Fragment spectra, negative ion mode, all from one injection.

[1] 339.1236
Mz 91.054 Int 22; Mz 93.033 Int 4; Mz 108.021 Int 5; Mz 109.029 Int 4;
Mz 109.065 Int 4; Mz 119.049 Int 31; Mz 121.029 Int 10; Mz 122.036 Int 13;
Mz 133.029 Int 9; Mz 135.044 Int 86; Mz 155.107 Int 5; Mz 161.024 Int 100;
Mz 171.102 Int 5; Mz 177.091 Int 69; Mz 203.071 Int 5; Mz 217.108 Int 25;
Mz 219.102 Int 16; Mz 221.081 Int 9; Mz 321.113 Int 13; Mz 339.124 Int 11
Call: Losses from the precursor: H2O to 321.113. Composition C20H19O5-; not identified further. Collision energy 27.5.

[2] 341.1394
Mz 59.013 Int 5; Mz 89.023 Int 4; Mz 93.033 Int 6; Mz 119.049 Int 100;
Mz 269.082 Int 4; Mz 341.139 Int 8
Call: C20H21O5-; most likely C20H22O5 as [M-H]-. No structure assigned. Collision energy 27.5.

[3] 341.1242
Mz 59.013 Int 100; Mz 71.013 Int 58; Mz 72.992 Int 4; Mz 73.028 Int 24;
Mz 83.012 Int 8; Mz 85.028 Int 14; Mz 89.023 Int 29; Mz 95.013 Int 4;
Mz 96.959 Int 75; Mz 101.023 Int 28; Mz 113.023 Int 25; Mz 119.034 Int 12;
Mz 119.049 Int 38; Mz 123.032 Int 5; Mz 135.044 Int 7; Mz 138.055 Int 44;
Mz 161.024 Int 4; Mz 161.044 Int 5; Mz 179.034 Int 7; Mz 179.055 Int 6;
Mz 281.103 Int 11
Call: Losses from the precursor: C2H4O2 to 281.103. Ion formula probably C16H21O8-. This spectrum alone may not be enough to confirm it. Collision energy 27.5.

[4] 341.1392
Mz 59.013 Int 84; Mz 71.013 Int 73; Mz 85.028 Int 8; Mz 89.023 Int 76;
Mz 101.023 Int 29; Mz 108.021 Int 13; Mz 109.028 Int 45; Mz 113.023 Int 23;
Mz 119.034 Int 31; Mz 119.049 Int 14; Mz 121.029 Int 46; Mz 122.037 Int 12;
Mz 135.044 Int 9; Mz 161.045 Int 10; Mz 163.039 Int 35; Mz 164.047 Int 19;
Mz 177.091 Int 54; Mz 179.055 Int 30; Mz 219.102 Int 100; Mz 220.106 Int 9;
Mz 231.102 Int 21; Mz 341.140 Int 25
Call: C20H21O5-; most likely C20H22O5 as [M-H]-. No structure assigned. Collision energy 27.5.

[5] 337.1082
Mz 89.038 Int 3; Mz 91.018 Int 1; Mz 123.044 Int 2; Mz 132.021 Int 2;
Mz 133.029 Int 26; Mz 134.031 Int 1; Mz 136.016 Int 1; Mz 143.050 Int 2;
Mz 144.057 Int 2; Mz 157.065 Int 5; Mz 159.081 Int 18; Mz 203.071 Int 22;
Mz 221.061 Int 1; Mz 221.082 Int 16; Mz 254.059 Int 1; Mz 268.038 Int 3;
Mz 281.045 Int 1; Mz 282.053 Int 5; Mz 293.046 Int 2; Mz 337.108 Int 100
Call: Assigned ions: 221.082 C12H13O4-, 203.071 C12H11O3-. Composition C20H17O5-; not identified further. Collision energy 27.5.

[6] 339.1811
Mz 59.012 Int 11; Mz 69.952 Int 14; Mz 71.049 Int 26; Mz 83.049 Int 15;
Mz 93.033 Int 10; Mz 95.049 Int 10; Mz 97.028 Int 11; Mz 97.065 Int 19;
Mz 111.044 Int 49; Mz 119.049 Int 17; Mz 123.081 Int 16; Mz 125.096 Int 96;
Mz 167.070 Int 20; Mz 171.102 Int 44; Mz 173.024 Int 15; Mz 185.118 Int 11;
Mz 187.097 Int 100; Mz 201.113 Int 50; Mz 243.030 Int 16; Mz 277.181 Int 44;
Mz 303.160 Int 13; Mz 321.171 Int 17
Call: Losses from the precursor: H2O to 321.171, 2 H2O to 303.160. C18H27O6-; most likely C18H28O6 as [M-H]-. No structure assigned. Collision energy 27.5.

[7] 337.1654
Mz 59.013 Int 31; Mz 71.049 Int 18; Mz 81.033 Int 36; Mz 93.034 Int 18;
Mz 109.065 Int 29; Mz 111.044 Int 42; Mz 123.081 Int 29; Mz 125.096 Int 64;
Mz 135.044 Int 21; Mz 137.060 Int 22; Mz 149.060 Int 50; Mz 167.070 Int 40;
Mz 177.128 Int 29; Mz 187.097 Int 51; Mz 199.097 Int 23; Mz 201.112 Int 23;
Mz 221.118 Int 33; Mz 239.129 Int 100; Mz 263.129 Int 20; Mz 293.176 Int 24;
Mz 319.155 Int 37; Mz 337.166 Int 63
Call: Losses from the precursor: H2O to 319.155, CO2 to 293.176. Main product ions: 319.155 C18H23O5-, 293.176 C17H25O4-, 263.129 C15H19O4-, 239.129 C13H19O4-, 177.128 C12H17O-, 137.060 C8H9O2-. Composition C18H25O6-; not identified further. Collision energy 27.5.

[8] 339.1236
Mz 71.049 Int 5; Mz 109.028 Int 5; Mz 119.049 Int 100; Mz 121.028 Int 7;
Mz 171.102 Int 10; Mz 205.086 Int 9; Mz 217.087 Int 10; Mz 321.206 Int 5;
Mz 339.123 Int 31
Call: C20H19O5-; most likely C20H20O5 as [M-H]-. No structure assigned. Collision energy 27.5.

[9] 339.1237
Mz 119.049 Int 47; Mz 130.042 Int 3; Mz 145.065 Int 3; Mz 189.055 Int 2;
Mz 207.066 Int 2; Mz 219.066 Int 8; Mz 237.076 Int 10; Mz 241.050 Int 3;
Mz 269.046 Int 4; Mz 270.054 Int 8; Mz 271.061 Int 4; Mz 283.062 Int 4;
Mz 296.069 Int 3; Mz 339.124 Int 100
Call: Peaks explained: 283.062 C16H11O5-, 269.046 C15H9O5-, 207.066 C11H11O4-. C20H19O5-; most likely C20H20O5 as [M-H]-. No structure assigned. Collision energy 27.5.

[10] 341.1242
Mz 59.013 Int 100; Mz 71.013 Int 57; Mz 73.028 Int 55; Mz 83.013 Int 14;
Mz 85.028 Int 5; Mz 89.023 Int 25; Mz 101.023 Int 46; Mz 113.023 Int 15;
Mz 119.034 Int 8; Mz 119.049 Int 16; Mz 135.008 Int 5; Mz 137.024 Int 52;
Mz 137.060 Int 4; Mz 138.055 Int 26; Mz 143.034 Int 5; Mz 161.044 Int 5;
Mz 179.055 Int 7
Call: Ion formula probably C16H21O8-. This spectrum alone may not be enough to confirm it. Collision energy 27.5.

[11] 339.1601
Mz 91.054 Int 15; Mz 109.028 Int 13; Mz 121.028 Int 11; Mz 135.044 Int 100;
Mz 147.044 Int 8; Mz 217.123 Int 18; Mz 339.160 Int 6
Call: Composition C21H23O4-; not identified further. Collision energy 27.5.

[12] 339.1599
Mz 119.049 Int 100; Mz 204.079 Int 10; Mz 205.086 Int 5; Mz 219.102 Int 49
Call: Composition C21H23O4-; not identified further. Collision energy 27.5.

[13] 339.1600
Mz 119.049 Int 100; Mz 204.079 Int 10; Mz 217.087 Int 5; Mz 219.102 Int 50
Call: Assigned ions: 219.102 C13H15O3-, 217.087 C13H13O3-. Composition C21H23O4-; not identified further. Collision energy 27.5.

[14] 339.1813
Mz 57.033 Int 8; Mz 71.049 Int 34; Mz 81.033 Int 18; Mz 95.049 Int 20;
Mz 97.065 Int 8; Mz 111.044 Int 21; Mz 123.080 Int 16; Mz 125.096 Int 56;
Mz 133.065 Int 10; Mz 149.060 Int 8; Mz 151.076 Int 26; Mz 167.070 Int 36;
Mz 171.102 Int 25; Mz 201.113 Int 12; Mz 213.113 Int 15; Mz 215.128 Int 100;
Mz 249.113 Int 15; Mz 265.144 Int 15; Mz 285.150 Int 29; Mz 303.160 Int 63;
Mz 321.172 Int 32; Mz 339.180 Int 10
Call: Losses from the precursor: H2O to 321.172, 2 H2O to 303.160, 3 H2O to 285.150. Collision energy 27.5.

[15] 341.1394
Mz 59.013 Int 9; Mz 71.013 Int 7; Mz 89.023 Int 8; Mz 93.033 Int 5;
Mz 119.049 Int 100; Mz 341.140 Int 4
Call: C20H21O5-; most likely C20H22O5 as [M-H]-. No structure assigned. Collision energy 27.5.

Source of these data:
Organism listed for the study: Artocarpus heterophyllus
MS platform: Q Exactive
Data set: Reference metabolome of Artocarpus heterophyllus, several tissues, redundant spectra removed
